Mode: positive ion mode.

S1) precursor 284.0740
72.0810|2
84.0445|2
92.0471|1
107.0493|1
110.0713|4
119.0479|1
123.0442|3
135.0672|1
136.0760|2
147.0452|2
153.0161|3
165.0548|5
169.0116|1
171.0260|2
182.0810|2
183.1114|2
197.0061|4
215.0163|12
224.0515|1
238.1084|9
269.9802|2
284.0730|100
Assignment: Ion C10H15NNaO7+, likely [M+Na]+ of C10H15NO7; structure open. This scan alone may not settle the call. Confidence 0.70. RT = 1.7 min Energy setting: 32.
Peaks: 72.0810 C4H10N+; 84.0445 C4H6NO+; 92.0471 C4H7NNa+; 107.0493 C7H7O+; 123.0442 C7H7O2+; 136.0760 C8H10NO+; 147.0452 C9H7O2+; 153.0161 C5H6NaO4+; 165.0548 C9H9O3+; 169.0116 C5H6NaO5+; 171.0260 C5H8NaO5+; 182.0810 C9H12NO3+; 197.0061 C6H6NaO6+; 215.0163 C6H8NaO7+; 284.0730 precursor

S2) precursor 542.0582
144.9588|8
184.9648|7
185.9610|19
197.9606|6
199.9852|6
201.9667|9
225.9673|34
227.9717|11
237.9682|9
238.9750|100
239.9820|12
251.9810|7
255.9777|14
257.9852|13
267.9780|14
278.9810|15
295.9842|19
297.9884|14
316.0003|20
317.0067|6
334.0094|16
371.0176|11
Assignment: Likely inorganic or metal-containing ion. Confidence 0.80. RT = 1.7 min Energy setting: 32.

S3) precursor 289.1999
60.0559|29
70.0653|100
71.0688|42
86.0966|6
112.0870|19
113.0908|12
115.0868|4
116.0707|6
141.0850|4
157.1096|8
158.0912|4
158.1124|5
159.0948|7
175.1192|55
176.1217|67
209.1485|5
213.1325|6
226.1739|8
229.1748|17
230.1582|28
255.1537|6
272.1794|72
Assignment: Small ions: 112.0870 C5H10N3+, 86.0966 C5H12N+, 70.0653 C4H8N+. The spectrum may be mixed. RT = 1.7 min Energy setting: 32.

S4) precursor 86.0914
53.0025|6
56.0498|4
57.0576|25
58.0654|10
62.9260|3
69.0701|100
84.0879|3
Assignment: Unknown. The spectrum may be mixed. RT = 1.8 min Energy setting: 32.

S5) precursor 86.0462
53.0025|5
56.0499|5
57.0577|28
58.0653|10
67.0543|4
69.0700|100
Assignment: Not annotated. The spectrum may be mixed. RT = 1.8 min Energy setting: 32.

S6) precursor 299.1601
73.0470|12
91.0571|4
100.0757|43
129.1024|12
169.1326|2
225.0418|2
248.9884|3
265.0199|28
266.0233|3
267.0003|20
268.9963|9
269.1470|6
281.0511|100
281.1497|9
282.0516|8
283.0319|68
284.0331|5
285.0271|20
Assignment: Small ions: 129.1024 C6H13N2O+, 100.0757 C5H10NO+. The spectrum may be mixed. RT = 1.7 min Energy setting: 32.

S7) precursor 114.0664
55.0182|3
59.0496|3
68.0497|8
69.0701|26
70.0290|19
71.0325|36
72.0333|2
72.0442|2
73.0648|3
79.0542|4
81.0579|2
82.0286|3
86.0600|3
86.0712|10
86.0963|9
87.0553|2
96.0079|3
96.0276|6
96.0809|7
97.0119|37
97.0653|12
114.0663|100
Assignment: The ion is C4H8N3O+. This scan alone may not settle the call. The spectrum may be mixed. RT = 1.8 min Energy setting: 32.

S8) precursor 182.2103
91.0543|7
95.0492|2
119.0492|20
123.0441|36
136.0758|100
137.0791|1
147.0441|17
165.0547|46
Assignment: No annotation. The spectrum may be mixed. RT = 1.6 min Energy setting: 32.

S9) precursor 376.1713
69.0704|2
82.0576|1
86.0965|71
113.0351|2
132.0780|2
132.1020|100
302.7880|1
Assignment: Formula candidates: C15H26N3O8+ 0.87. The first would be C15H25N3O8 as [M+H]+. Assuming C15H26N3O8+: fragments: 132.1020 C6H14NO2+, 86.0965 C5H12N+. RT = 1.7 min Energy setting: 32.

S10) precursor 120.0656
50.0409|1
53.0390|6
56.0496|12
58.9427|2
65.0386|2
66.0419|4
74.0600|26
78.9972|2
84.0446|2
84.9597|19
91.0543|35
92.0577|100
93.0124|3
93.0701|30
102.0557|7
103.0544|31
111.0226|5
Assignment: [M+H]+ of C4H9NO3, probably threonine, CC(O)C(N)C(=O)O. Much of the strong signal is not assigned to this ion. The spectrum may be mixed. RT = 1.6 min Energy setting: 32.

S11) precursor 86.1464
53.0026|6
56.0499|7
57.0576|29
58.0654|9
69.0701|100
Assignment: No annotation. The spectrum may be mixed. RT = 1.8 min Energy setting: 32.

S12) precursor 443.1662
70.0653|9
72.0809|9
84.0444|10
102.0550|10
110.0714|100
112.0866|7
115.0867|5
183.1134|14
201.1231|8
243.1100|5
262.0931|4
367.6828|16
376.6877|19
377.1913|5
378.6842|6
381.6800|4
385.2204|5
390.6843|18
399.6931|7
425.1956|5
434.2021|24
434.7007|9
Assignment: Small ions: 112.0866 C5H10N3+, 110.0714 C5H8N3+, 102.0550 C4H8NO2+, 84.0444 C4H6NO+, 72.0809 C4H10N+, 70.0653 C4H8N+. The spectrum may be mixed. RT = 1.7 min Energy setting: 32.

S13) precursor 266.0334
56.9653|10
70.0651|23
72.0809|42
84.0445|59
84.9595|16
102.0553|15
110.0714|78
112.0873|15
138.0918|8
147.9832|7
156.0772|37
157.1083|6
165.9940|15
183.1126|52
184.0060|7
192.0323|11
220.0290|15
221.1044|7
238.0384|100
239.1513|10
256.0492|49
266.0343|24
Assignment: Likely calcium adduct ion: CaC10H12NO5+. This scan alone may not settle the call. Confidence 0.88. RT = 1.7 min Energy setting: 32.

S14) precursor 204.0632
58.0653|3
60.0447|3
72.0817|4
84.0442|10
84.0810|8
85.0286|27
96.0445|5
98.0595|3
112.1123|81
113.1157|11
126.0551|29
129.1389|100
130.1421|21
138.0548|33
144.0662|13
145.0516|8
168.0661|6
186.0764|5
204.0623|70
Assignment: The ion is C9H11NNaO3+. This ion alone may not settle the call. RT = 1.6 min Energy setting: 32.

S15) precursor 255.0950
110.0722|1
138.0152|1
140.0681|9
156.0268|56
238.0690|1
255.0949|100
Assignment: Best ion formula, uncertain: C9H16N2NaO5+. Likely class: Carboxylic acids and derivatives. Confidence 0.81. RT = 1.8 min Energy setting: 32.
Peaks: 140.0681 C5H11NNaO2+; 156.0268 C4H7NNaO4+; 255.0949 precursor

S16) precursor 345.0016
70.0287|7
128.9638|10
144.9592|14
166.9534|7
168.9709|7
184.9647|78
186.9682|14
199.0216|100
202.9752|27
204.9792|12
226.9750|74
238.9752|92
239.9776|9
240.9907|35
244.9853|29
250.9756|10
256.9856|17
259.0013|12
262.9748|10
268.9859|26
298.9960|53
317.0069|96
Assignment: Likely inorganic or metal-containing ion. Confidence 0.80. RT = 1.7 min Energy setting: 32.

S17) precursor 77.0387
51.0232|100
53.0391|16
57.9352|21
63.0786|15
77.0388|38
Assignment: Best ion formula, uncertain: C6H5+. Confidence 0.89. RT = 1.6 min Energy setting: 32.
Peaks: 51.0232 C4H3+; 77.0388 precursor

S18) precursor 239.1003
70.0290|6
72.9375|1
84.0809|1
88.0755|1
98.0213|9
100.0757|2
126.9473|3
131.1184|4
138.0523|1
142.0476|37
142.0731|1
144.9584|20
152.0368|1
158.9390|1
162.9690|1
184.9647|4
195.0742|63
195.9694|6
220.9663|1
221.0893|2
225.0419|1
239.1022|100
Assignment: Small ions: 131.1184 C6H15N2O+, 70.0290 C3H4NO+. RT = 1.7 min Energy setting: 32.

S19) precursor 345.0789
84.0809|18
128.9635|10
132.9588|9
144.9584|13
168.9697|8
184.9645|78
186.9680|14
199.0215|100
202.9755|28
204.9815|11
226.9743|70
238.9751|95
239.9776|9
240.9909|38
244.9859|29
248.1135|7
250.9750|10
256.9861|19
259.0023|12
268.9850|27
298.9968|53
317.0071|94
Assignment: Likely iron adduct ion: FeC17H21O4+. Confidence 0.76. The spectrum may be mixed. RT = 1.7 min Energy setting: 32.

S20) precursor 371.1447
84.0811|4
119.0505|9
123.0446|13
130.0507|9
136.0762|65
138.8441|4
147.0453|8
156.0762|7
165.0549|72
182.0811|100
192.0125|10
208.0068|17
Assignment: Small ions: 136.0762 C8H10NO+, 123.0446 C7H7O2+. RT = 1.6 min Energy setting: 32.

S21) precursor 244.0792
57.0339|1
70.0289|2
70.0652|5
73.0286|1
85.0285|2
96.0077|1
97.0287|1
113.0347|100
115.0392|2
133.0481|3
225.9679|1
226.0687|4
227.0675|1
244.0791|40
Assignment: The ion is C8H15NNaO6+. This scan alone may not settle the call. Much of the strong signal is not assigned to this ion. RT = 1.7 min Energy setting: 32.

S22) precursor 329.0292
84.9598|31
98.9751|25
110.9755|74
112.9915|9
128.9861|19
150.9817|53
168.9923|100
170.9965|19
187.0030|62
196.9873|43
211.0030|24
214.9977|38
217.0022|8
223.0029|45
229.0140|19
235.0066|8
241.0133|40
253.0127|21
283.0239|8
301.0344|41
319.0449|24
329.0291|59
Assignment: Likely calcium adduct ion: CaC10H13N2O8+. Confidence 0.76. RT = 1.7 min Energy setting: 32.

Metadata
Acquired on: Thermo Q Exactive HF-X Orbitrap
Sample: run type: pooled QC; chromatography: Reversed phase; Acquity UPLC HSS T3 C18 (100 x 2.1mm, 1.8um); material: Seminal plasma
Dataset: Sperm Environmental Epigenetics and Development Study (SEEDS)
